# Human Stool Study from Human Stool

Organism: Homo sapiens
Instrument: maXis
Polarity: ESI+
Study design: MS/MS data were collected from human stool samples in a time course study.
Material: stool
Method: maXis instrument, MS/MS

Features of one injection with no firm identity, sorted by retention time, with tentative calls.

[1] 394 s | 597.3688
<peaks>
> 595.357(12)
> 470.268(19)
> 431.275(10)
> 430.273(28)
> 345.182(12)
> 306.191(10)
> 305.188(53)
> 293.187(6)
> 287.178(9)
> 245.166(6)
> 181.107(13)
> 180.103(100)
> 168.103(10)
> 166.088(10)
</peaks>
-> [M+H]+ of C33H48N4O6; best candidate, uncertain: Stercobilinogen, CCC1C(=O)NC(Cc2[nH]c(Cc3[nH]c(CC4NC(=O)C(C)C4CC)c(C)c3CCC(=O)O)c(CCC(=O)O)c2C)C1C. Class: Tetrapyrroles and derivatives. (p = 0.58).
Structure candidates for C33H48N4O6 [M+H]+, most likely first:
- 0.58 Stercobilinogen, CCC1C(=O)NC(Cc2[nH]c(Cc3[nH]c(CC4NC(=O)C(C)C4CC)c(C)c3CCC(=O)O)c(CCC(=O)O)c2C)C1C
- 0.42 other
Fragment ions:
- 166.088 C9H12NO2+
- 168.103 C9H14NO2+
- 245.166 C15H21N2O+

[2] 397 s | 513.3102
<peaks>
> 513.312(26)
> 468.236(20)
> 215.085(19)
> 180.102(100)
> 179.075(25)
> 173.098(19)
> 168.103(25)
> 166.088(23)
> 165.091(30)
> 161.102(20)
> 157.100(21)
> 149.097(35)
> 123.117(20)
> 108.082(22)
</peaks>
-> Small ions: 108.082 C7H10N+. No formula scored well. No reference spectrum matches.

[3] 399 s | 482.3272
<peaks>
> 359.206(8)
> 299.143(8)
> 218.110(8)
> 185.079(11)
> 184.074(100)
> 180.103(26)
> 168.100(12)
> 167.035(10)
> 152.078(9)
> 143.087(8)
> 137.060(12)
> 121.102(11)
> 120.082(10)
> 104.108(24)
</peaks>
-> Small ions: 121.102 C9H13+, 104.108 C5H14NO+. Commonly read as 104.108 (choline), though other structures fit. No formula scored well. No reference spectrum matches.

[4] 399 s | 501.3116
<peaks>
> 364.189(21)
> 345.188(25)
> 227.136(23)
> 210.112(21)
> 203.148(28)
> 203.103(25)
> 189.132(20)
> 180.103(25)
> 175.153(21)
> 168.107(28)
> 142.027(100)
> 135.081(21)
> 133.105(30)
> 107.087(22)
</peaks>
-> Small ions: 107.087 C8H11+. No formula scored well. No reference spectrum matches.

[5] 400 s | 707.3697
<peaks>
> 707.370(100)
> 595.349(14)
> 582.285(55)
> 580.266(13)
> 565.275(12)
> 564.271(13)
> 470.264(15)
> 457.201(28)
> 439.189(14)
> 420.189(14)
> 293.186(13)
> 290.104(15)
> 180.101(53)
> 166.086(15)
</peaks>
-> No formula scored well. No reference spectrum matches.

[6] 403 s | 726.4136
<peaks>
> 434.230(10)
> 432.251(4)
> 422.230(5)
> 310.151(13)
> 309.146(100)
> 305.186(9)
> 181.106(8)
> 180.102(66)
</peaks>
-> No formula scored well. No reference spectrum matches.

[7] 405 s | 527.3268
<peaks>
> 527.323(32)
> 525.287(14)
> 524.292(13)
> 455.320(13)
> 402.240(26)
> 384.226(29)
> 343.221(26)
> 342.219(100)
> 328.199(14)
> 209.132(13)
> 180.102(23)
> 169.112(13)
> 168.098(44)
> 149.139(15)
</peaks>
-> Tentative composition C29H43N4O5+. A better scan would help confirm this. (p = 0.71).
Fragment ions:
- 149.139 C5H17N4O+
- 168.098 C4H14N3O4+
- 209.132 C16H17+
- 342.219 C20H28N3O2+ loss of C9H15NO3
- 384.226 C22H30N3O3+ loss of C7H13NO2
- 527.323 C29H43N4O5+ (precursor)

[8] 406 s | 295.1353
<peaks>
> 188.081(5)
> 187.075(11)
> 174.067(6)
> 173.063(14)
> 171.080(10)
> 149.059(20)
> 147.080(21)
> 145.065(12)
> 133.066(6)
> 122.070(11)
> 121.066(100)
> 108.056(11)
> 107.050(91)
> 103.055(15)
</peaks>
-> Ion C19H19O3+, likely [M+H]+ of C19H18O3; structure open. (p = 0.72).
Fragment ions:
- 103.055 C8H7+ loss of C11H12O3
- 107.050 C7H7O+ loss of C12H12O2
- 121.066 C8H9O+ loss of C11H10O2
- 133.066 C9H9O+ loss of C10H10O2
- 145.065 C10H9O+ loss of C9H10O2
- 147.080 C10H11O+ loss of C9H8O2
- 149.059 C9H9O2+ loss of C10H10O
- 171.080 C12H11O+ loss of C7H8O2
- 187.075 C12H11O2+ loss of C7H8O

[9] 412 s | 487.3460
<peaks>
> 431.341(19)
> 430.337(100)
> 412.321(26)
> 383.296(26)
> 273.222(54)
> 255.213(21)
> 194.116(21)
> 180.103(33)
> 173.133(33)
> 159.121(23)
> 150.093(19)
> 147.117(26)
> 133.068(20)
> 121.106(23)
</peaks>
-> Tentative composition C30H47O5+. A better scan would help confirm this. Some main peaks are unassigned, so the spectrum may be mixed.

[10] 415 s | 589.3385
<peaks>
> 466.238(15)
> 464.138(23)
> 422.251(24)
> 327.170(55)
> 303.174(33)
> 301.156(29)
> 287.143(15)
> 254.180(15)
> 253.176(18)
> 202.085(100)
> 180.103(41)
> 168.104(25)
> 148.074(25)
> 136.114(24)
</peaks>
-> Small ions: 136.114 C9H14N+. No formula scored well. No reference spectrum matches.

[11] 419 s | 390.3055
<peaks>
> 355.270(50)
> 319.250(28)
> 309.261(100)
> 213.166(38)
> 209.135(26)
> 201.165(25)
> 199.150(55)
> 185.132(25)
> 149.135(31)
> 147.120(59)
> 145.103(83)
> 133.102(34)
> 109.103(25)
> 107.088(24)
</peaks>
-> Losses from the precursor: H2O + NH3 to 355.270. Small ions: 109.103 C8H13+. Formula candidates: C21H44NO3S+ 0.18. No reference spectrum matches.

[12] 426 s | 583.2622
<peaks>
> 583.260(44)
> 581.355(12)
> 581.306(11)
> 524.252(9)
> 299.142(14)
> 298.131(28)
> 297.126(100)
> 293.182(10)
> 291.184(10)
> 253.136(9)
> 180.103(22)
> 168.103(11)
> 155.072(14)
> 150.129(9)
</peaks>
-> Small ions: 150.129 C10H16N+. No formula scored well. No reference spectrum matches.

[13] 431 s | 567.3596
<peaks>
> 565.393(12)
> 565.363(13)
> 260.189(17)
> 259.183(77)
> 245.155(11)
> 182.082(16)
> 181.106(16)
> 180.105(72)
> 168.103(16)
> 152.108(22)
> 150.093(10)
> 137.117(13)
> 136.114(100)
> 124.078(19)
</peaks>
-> Small ions: 136.114 C9H14N+, 124.078 C7H10NO+. No formula scored well. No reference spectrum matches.

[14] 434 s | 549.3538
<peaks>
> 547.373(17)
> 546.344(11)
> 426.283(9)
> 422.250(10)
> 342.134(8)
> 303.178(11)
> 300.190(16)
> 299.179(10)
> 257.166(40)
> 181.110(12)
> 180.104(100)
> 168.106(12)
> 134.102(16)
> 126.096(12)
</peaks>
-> No formula scored well. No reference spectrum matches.

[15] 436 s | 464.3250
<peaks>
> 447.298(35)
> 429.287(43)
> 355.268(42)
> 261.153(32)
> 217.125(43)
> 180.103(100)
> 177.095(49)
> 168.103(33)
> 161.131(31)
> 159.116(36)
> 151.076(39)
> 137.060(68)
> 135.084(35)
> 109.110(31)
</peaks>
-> Losses from the precursor: NH3 to 447.298, H2O + NH3 to 429.287. No formula scored well. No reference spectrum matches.

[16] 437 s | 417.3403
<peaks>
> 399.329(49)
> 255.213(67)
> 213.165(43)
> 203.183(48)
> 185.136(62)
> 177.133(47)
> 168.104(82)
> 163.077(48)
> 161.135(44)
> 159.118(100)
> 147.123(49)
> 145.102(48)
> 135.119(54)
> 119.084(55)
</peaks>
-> Ion C27H45O3+, likely [M+H-2H2O]+ of C27H48O5; structure open. Class: Steroids and steroid derivatives. A better scan would help confirm this. (p = 0.78).
Structure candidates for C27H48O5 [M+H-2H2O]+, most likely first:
- 0.05 CC(CO)CC(O)CC(C)C1CCC2C3C(O)CC4CC(O)CCC4(C)C3CC(O)C12C
- 0.04 Latimerol, CC(CCCC(CO)CO)C1CCC2C3C(O)CC4CC(O)CCC4(C)C3CC(O)C12C
- 0.03 5beta-Bufol, CC(CCCC(C)(O)CO)C1CCC2C3C(O)CC4CC(O)CCC4(C)C3CC(O)C12C
- 0.88 other
Fragment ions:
- 119.084 C9H11+
- 135.119 C10H15+
- 145.102 C11H13+
- 159.118 C12H15+
- 163.077 C10H11O2+
- 213.165 C16H21+
- 255.213 C19H27+ loss of C8H18O3
- 399.329 C27H43O2+ loss of H2O

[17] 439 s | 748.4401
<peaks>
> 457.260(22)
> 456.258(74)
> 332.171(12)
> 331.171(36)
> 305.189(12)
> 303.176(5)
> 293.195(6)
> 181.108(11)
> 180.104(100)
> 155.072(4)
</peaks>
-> Formula candidates: C37H67NO12P+ 0.18. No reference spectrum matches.

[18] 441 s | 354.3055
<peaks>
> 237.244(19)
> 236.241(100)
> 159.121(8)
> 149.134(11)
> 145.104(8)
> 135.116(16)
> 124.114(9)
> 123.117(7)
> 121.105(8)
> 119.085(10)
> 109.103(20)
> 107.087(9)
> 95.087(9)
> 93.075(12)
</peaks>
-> Small ions: 149.134 C11H17+, 107.087 C8H11+, 95.087 C7H11+. No formula scored well. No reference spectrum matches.

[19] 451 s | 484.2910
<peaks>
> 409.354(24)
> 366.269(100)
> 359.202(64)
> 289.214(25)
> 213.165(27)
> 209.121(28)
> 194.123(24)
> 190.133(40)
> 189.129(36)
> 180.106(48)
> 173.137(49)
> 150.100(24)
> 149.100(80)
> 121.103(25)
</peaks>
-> Small ions: 121.103 C9H13+. No formula scored well. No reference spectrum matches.

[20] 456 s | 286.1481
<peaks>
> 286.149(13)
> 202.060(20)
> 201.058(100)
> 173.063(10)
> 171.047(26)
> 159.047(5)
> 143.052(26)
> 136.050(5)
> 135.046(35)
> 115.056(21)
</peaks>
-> Formula candidates: C14H24NO3S+ 0.18. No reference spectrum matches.

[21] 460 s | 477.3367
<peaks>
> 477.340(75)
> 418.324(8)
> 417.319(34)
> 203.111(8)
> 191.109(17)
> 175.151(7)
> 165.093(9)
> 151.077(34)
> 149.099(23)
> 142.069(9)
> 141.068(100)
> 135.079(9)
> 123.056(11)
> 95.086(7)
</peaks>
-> Losses from the precursor: C2H4O2 to 417.319. Formula candidates: C24H49N2O5S+ 0.13. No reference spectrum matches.

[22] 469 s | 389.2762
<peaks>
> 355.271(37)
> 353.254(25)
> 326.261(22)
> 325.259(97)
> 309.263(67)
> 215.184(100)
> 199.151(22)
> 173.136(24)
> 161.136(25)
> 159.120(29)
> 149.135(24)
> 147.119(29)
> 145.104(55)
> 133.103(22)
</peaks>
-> Losses from the precursor: 2 H2O to 353.254, CH2O2 + H2O to 325.259. No formula scored well. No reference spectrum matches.

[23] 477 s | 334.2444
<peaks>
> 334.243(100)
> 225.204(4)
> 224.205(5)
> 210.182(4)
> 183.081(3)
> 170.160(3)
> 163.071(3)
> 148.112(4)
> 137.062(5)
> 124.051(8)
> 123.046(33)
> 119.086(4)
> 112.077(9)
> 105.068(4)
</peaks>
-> No formula scored well. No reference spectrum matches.

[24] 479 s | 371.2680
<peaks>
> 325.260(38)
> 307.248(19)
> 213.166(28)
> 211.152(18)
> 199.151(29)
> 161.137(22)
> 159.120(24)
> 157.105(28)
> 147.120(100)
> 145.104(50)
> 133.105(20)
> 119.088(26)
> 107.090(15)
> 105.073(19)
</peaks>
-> No formula scored well. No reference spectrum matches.

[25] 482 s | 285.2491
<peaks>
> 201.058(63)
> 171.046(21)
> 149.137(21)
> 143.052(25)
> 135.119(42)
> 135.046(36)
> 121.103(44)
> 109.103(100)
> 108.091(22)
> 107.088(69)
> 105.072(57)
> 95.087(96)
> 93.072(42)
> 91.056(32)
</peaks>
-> No formula scored well. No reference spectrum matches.

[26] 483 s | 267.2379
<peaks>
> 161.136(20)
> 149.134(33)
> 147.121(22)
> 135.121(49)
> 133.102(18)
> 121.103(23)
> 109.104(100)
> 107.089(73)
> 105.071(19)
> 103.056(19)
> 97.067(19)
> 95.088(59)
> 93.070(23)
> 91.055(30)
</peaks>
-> No formula scored well. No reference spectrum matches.

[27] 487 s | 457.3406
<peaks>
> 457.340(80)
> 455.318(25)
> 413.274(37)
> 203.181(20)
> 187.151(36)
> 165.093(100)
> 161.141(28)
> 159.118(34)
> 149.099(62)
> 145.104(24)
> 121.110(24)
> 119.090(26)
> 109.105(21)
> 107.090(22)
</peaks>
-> Small ions: 161.141 C6H17N4O+. No formula scored well. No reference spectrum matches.

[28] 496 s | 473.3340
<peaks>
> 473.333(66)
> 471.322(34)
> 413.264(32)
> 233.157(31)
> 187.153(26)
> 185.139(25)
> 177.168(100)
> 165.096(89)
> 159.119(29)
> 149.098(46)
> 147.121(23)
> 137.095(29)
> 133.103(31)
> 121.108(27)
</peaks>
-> No formula scored well. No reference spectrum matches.

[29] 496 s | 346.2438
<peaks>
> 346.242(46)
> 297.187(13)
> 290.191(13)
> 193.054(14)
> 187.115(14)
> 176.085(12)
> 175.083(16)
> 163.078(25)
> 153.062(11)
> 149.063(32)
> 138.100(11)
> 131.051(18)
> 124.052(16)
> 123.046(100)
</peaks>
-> No formula scored well. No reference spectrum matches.
